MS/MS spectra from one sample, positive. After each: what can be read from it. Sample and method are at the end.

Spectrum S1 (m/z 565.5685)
115.112 24 C7H15O+
233.175 23
282.278 100 C18H36NO+
283.284 40
297.285 18
299.306 26 C18H39N2O+
309.328 21 C20H41N2+
310.279 22
310.311 75 C20H40NO+
565.571 98 C36H73N2O2+ precursor
Interpretation: [M+H]+ of C36H72N2O2; probably N-[2-(hexadecanoylamino)ethyl]octadecanamide, CCCCCCCCCCCCCCCCCC(=O)NCCNC(=O)CCCCCCCCCCCCCCC or a near isomer. Likely class: Fatty Acyls. This scan alone may not settle the call. Confidence 0.74. Observed at 8.6 min.
Structure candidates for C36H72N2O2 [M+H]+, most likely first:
  N-[2-(hexadecanoylamino)ethyl]octadecanamide, CCCCCCCCCCCCCCCCCC(=O)NCCNC(=O)CCCCCCCCCCCCCCC (74%)
  something else (26%)

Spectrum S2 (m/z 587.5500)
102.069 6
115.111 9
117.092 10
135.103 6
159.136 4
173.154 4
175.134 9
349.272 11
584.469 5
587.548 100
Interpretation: Ion formula C36H72N2NaO2+; adduct and structure open. Another ion of the same compound would help confirm this. Observed at 8.7 min.

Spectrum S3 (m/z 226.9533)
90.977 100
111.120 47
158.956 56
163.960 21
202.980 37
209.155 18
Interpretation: Likely salt cluster ion: C3HO4F3Na3+. This scan alone may not settle the call. Confidence 0.95. Observed at 8.7 min.

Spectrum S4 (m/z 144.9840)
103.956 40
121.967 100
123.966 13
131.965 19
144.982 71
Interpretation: Best ion formula, uncertain: C5H2N2NaS+. This scan alone may not settle the call. Much of the strong signal is not assigned to this ion. Observed at 8.8 min.

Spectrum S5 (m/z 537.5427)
281.294 13 C18H37N2+
282.281 100 C18H36NO+
283.283 18
299.308 15 C18H39N2O+
309.098 6
310.311 6 C20H40NO+
321.838 5
366.989 6
513.241 5
529.153 9
Interpretation: Tentatively N-[2-(hexadecanoylamino)ethyl]hexadecanamide, CCCCCCCCCCCCCCCC(=O)NCCNC(=O)CCCCCCCCCCCCCCC or a related isomer (C34H68N2O2, [M+H]+). Likely class: Fatty Acyls. Confidence 0.68. Observed at 8.8 min.
Structure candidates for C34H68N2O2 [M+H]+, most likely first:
  N-[2-(hexadecanoylamino)ethyl]hexadecanamide, CCCCCCCCCCCCCCCC(=O)NCCNC(=O)CCCCCCCCCCCCCCC (68%)
  something else (32%)

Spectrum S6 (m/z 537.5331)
133.086 8
196.138 9
281.299 35 C18H37N2+
282.279 100 C18H36NO+
283.287 23
299.308 29 C18H39N2O+
400.823 7
411.037 7
535.461 7
537.532 100 C34H69N2O2+ precursor
Interpretation: Tentatively N-[2-(hexadecanoylamino)ethyl]hexadecanamide, CCCCCCCCCCCCCCCC(=O)NCCNC(=O)CCCCCCCCCCCCCCC or a related isomer (C34H68N2O2, [M+H]+). Likely class: Fatty Acyls. This scan alone may not settle the call. Confidence 0.59. Observed at 8.9 min.
Structure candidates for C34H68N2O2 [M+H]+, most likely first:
  N-[2-(hexadecanoylamino)ethyl]hexadecanamide, CCCCCCCCCCCCCCCC(=O)NCCNC(=O)CCCCCCCCCCCCCCC (59%)
  something else (41%)

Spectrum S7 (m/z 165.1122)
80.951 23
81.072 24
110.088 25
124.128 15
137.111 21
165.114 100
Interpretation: Best ion formula, uncertain: C8H13N4+. This scan alone may not settle the call. Much of the strong signal is not assigned to this ion. Observed at 8.9 min.

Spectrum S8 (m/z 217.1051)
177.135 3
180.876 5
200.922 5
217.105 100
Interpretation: Likely inorganic or metal-containing ion. This scan alone may not settle the call. Confidence 0.77. Observed at 9.0 min.

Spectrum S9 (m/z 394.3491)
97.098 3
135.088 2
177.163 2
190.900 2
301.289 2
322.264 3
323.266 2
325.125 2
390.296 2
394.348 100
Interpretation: Best ion formula, uncertain: C28H44N+. This scan alone may not settle the call. Observed at 9.0 min.

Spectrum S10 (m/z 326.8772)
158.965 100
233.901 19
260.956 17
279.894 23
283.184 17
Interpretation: Likely salt cluster ion: C2H4O4Cl2F3Na3K+. This scan alone may not settle the call. Confidence 0.92. Observed at 9.1 min.

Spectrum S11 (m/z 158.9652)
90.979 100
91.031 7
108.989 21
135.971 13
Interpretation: Likely salt cluster ion: C2H2O4Na3+. This scan alone may not settle the call. Confidence 0.95. Observed at 9.1 min.

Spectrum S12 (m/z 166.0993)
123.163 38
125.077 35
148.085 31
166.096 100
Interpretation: Best ion formula, uncertain: C8H12N3O+. This scan alone may not settle the call. Observed at 9.1 min.

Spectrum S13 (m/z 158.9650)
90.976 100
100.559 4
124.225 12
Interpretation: Likely salt cluster ion: C2H2O4Na3+. This scan alone may not settle the call. Confidence 0.95. Observed at 9.2 min.

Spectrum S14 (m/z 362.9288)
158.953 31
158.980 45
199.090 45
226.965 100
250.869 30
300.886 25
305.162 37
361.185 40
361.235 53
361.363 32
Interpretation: Likely inorganic or metal-containing ion. This scan alone may not settle the call. Confidence 0.65. Observed at 9.2 min.

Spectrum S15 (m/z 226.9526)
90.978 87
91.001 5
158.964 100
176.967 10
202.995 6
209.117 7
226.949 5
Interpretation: Likely salt cluster ion: C3HO4F3Na3+. Confidence 0.97. Observed at 9.3 min.

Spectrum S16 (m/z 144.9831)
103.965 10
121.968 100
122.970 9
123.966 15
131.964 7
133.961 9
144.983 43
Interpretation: Best ion formula, uncertain: C5H2N2NaS+. This scan alone may not settle the call. Much of the strong signal is not assigned to this ion. Observed at 9.4 min.

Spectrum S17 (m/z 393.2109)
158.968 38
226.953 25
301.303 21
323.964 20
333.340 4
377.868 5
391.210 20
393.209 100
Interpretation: Best ion formula, uncertain: C16H34NaO9+. Another ion of the same compound would help confirm this. Observed at 9.4 min.

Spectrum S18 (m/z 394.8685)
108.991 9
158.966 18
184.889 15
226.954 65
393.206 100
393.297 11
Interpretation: Likely inorganic or metal-containing ion. This scan alone may not settle the call. Confidence 0.77. Observed at 9.4 min.

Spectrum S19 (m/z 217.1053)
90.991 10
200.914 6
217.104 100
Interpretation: Likely inorganic or metal-containing ion. This scan alone may not settle the call. Confidence 0.78. Observed at 9.5 min.

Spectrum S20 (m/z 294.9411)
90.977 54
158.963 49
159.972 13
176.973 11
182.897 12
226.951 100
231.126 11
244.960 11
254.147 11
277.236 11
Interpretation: Likely salt cluster ion: C4O4F6Na3+. Confidence 0.97. Observed at 9.7 min.

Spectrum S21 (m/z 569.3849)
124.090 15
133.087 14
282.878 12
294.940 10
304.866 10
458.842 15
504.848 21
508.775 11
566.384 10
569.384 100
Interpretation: Ion formula C33H54NaO6+; adduct and structure open. Another ion of the same compound would help confirm this. Observed at 9.7 min.

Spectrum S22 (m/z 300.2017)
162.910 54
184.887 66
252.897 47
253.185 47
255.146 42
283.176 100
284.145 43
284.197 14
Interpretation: Ion formula C12H30NO7+; adduct and structure open. This scan alone may not settle the call. Much of the strong signal is not assigned to this ion. Observed at 9.7 min.

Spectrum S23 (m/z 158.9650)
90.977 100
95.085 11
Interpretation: Likely salt cluster ion: C2H2O4Na3+. This scan alone may not settle the call. Confidence 0.95. Observed at 9.8 min.

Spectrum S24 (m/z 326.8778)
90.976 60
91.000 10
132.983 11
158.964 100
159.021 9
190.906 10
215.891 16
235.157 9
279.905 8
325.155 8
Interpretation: Likely inorganic or metal-containing ion. This scan alone may not settle the call. Confidence 0.74. Observed at 9.8 min.

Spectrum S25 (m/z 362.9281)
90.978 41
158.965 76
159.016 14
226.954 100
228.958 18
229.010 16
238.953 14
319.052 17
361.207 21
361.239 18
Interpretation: Likely inorganic or metal-containing ion. This scan alone may not settle the call. Confidence 0.78. Observed at 9.8 min.

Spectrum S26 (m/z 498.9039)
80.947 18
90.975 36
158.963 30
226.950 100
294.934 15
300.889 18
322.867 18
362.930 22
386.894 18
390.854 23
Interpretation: Likely inorganic or metal-containing ion. This scan alone may not settle the call. Confidence 0.54. Observed at 9.9 min.

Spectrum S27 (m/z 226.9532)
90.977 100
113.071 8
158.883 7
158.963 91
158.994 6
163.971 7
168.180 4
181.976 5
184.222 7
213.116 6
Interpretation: Likely salt cluster ion: C3HO4F3Na3+. Confidence 0.97. Observed at 9.9 min.

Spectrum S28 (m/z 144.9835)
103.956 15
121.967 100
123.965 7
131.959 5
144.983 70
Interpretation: Likely inorganic or metal-containing ion. Confidence 0.80. Observed at 9.9 min.

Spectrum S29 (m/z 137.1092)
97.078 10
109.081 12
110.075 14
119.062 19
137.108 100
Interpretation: Ion C8H13N2+, likely [M+H]+ of C8H12N2; structure open. Observed at 9.9 min.

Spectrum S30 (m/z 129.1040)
86.082 13
87.090 9 C4H11N2+
129.103 100 C6H13N2O+ precursor
Interpretation: Best ion formula, uncertain: C6H13N2O+. Confidence 0.72. Observed at 9.9 min.

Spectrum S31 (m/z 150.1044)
91.054 7 C7H7+
108.077 7
110.087 5
120.068 9
133.074 6
134.071 6 C7H8N3+
150.104 100 C8H12N3+ precursor
Interpretation: Ion C8H12N3+, likely [M+H]+ of C8H11N3; structure open. This scan alone may not settle the call. Confidence 0.79. Observed at 9.9 min.
Structure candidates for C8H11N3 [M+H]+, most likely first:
  Cyprodinil-TP CGA 249287, Cc1cc(C2CC2)nc(N)n1 (24%)
  3-ethanimidoyl-5-methylpyridin-4-amine, CC(=N)c1cncc(C)c1N (4%)
  something else (72%)

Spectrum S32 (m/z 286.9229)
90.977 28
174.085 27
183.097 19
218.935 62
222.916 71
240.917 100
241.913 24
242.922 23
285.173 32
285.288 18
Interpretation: Likely inorganic or metal-containing ion. This scan alone may not settle the call. Confidence 0.71. Observed at 10.0 min.

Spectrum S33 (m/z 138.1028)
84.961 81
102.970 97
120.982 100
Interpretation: Ion C7H12N3+, likely [M+H]+ of C7H11N3; structure open. Much of the strong signal is not assigned to this ion. Observed at 10.0 min.

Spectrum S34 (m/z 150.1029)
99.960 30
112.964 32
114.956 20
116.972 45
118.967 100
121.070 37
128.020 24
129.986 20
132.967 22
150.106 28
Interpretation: Ion formula C8H12N3+; adduct and structure open. This scan alone may not settle the call. Much of the strong signal is not assigned to this ion. Observed at 10.0 min.

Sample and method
Organism: Homo sapiens
Mass spectrometer: maXis
Sample: extract: ethanol-water 1:1; clinical group: healthy; material: facial skin swab; method: C18 reverse phase, ESI positive, maXis
Study: Shiseido skin samples
Tags: skin, beauty products
